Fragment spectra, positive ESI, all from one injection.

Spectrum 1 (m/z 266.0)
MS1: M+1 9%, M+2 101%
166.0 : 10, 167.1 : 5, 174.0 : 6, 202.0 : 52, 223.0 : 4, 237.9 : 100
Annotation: Reads as inorganic or metal-containing ion. This scan alone may not settle the call. Estimated probability 0.78. Retention 34 s. CE 35.

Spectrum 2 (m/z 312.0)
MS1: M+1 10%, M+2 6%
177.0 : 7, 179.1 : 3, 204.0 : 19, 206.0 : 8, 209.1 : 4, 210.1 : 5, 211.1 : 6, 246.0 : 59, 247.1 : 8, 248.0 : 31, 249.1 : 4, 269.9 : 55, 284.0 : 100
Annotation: Reads as inorganic or metal-containing ion. This scan alone may not settle the call. Estimated probability 0.78. Retention 35 s. CE 35.

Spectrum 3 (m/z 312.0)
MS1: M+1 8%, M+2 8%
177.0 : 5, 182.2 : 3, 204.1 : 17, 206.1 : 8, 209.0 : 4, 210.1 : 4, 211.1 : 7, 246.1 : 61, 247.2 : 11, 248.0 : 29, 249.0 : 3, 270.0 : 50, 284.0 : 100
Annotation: Reads as inorganic or metal-containing ion. This scan alone may not settle the call. Estimated probability 0.78. Retention 53 s. CE 35.

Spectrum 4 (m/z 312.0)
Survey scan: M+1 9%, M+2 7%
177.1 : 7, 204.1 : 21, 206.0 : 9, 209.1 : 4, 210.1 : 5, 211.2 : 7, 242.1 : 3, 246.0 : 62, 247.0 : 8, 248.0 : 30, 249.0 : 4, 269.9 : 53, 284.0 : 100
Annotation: Reads as inorganic or metal-containing ion. This scan alone may not settle the call. Estimated probability 0.78. Retention 43 s. CE 35.

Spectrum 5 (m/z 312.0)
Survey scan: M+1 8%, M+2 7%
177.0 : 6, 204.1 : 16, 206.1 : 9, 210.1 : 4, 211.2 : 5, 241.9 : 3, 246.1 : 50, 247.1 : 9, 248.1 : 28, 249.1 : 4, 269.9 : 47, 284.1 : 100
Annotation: Reads as inorganic or metal-containing ion. This scan alone may not settle the call. Estimated probability 0.78. Retention 45 s. CE 35.

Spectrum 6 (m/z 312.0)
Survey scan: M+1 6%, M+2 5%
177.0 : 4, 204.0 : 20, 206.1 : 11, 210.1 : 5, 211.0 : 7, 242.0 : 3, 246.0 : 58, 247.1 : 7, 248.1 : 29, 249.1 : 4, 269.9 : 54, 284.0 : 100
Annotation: Reads as inorganic or metal-containing ion. This scan alone may not settle the call. Estimated probability 0.78. Retention 54 s. CE 35.

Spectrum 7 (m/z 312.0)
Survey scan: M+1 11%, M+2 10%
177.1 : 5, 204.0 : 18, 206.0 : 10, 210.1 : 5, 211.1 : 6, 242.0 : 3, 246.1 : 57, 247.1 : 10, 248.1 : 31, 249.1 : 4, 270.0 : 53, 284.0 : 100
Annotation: Reads as inorganic or metal-containing ion. This scan alone may not settle the call. Estimated probability 0.78. Retention 33 s. CE 35.

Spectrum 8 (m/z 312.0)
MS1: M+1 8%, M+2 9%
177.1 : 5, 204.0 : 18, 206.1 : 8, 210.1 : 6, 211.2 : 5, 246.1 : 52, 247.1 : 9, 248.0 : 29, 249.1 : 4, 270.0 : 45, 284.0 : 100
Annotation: Reads as inorganic or metal-containing ion. This scan alone may not settle the call. Estimated probability 0.78. Retention 51 s. CE 35.

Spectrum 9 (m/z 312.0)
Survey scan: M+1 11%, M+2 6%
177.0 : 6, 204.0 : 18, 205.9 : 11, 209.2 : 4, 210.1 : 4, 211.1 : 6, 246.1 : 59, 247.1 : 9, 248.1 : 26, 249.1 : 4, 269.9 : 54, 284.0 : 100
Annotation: Reads as inorganic or metal-containing ion. This scan alone may not settle the call. Estimated probability 0.78. Retention 37 s. CE 35.

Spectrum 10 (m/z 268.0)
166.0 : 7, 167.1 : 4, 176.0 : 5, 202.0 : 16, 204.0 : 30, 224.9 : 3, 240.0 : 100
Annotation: Reads as inorganic or metal-containing ion. Estimated probability 0.80. Retention 34 s. CE 35.

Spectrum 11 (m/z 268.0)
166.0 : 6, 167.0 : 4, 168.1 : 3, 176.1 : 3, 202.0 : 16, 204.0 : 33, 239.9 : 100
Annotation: Reads as inorganic or metal-containing ion. This scan alone may not settle the call. Estimated probability 0.78. Retention 40 s. CE 35.

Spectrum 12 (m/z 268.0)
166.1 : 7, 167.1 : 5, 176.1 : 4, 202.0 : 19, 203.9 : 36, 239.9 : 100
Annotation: Reads as inorganic or metal-containing ion. Estimated probability 0.80. Retention 48 s. CE 35.

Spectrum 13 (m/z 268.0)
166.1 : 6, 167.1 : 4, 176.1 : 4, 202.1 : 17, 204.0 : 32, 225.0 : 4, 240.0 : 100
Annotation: Reads as inorganic or metal-containing ion. This scan alone may not settle the call. Estimated probability 0.78. Retention 47 s. CE 35.

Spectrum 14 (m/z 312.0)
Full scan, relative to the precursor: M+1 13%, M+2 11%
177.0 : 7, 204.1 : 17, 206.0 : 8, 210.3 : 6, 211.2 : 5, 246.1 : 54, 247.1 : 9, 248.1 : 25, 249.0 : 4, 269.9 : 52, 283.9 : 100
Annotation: Reads as inorganic or metal-containing ion. This scan alone may not settle the call. Estimated probability 0.78. Retention 29 s. CE 35.

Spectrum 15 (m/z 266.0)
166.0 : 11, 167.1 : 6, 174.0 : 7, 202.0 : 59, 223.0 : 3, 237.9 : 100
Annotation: Reads as inorganic or metal-containing ion. This scan alone may not settle the call. Estimated probability 0.78. Retention 27 s. CE 35.

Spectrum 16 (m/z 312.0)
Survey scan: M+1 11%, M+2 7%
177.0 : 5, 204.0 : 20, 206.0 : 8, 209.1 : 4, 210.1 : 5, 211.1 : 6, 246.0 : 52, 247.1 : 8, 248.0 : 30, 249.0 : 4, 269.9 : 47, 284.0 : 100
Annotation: Reads as inorganic or metal-containing ion. This scan alone may not settle the call. Estimated probability 0.78. Retention 40 s. CE 35.

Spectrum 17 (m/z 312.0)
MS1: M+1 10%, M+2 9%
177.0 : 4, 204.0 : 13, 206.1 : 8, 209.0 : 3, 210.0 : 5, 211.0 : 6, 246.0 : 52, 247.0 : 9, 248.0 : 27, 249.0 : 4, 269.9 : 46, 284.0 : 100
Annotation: Reads as inorganic or metal-containing ion. This scan alone may not settle the call. Estimated probability 0.78. Retention 48 s. CE 35.

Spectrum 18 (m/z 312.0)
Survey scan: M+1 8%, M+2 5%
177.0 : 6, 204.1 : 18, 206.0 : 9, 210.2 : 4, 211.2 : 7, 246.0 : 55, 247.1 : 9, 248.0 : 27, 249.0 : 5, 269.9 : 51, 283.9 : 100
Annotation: Reads as inorganic or metal-containing ion. This scan alone may not settle the call. Estimated probability 0.78. Retention 38 s. CE 35.

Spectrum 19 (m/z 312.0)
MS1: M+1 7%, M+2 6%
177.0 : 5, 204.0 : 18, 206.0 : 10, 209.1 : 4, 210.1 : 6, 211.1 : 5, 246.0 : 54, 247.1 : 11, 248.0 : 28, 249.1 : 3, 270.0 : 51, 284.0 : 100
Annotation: Reads as inorganic or metal-containing ion. This scan alone may not settle the call. Estimated probability 0.78. Retention 50 s. CE 35.

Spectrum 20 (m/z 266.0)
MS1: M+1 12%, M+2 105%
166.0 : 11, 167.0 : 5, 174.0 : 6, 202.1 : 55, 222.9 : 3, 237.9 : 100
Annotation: Reads as inorganic or metal-containing ion. This scan alone may not settle the call. Estimated probability 0.78. Retention 32 s. CE 35.

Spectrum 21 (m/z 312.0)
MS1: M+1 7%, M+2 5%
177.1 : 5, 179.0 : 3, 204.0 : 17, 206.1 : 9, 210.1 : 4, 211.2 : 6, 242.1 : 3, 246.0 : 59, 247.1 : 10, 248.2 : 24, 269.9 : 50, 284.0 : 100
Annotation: Reads as inorganic or metal-containing ion. This scan alone may not settle the call. Estimated probability 0.78. Retention 32 s. CE 35.

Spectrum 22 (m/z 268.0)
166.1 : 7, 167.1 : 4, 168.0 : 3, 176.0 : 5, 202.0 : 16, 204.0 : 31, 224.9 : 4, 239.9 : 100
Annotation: Reads as inorganic or metal-containing ion. This scan alone may not settle the call. Estimated probability 0.78. Retention 31 s. CE 35.

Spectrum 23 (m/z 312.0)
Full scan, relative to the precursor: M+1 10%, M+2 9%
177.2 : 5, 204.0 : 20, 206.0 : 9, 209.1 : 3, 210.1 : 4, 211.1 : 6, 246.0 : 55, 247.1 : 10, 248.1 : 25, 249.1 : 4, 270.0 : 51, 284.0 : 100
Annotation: Reads as inorganic or metal-containing ion. This scan alone may not settle the call. Estimated probability 0.78. Retention 58 s. CE 35.

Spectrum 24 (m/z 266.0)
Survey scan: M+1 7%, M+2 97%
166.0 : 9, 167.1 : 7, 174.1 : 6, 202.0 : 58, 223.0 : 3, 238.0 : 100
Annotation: Reads as inorganic or metal-containing ion. This scan alone may not settle the call. Estimated probability 0.78. Retention 36 s. CE 35.

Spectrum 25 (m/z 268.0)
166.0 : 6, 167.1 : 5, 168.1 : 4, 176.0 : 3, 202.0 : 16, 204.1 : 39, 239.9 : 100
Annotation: Reads as inorganic or metal-containing ion. Estimated probability 0.80. Retention 28 s. CE 35.

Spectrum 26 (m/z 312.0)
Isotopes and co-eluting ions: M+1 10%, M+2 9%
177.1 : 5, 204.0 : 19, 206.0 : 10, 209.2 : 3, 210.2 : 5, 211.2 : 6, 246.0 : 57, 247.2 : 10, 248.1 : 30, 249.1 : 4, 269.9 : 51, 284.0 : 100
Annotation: Reads as inorganic or metal-containing ion. This scan alone may not settle the call. Estimated probability 0.78. Retention 56 s. CE 35.

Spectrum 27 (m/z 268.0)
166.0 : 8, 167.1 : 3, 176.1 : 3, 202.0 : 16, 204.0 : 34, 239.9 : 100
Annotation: Reads as inorganic or metal-containing ion. Estimated probability 0.80. Retention 44 s. CE 35.

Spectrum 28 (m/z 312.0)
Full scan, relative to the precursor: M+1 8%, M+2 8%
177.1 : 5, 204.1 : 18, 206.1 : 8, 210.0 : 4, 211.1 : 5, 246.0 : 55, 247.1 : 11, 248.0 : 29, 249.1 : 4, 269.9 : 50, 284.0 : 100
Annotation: Reads as inorganic or metal-containing ion. This scan alone may not settle the call. Estimated probability 0.78. Retention 42 s. CE 35.

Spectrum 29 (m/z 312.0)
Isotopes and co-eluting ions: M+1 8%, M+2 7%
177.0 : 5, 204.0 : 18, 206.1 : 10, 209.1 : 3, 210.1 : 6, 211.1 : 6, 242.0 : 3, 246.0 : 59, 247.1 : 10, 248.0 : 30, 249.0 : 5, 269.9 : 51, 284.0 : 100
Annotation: Reads as inorganic or metal-containing ion. This scan alone may not settle the call. Estimated probability 0.78. Retention 46 s. CE 35.

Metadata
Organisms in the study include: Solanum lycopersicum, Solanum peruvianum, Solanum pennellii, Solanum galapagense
Acquired on: LTQ-FT (Thermo Fisher Scientific)
Sample: cultivar: LA1408; organism: Solanum galapagense; tissue: fruit
Data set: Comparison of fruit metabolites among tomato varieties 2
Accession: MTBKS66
